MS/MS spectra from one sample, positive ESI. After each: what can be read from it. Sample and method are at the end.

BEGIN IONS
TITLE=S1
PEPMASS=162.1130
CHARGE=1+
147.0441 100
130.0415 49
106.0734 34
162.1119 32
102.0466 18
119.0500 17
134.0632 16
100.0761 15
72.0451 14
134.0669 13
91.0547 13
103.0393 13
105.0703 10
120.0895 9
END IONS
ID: Neutral losses: C3H9N to 103.0393. Ion formula C7H16NO3+; adduct and structure open. Eluted at 317 s.

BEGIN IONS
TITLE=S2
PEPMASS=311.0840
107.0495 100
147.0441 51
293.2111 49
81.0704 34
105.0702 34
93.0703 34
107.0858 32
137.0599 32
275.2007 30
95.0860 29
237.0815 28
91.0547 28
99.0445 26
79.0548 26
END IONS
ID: Small ions: 107.0858 C8H11+, 105.0702 C8H9+, 95.0860 C7H11+, 93.0703 C7H9+, 81.0704 C6H9+. Eluted at 317 s.

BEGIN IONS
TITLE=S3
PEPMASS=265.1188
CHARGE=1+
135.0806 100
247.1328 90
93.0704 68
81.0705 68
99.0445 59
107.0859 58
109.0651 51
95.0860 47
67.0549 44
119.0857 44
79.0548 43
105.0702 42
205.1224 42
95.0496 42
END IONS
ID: Tentative composition C13H17N2O4+. A better scan would help confirm this. Confidence 0.85. Eluted at 317 s.

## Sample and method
Source given for the study: chemicals
MS platform: Q Exactive Plus
Sample: time: 45 min; dose: 0.01 uM; material: hydroxybupropion; setting: Metal surface
Title: Swabbing Project Massive Documents data
Repository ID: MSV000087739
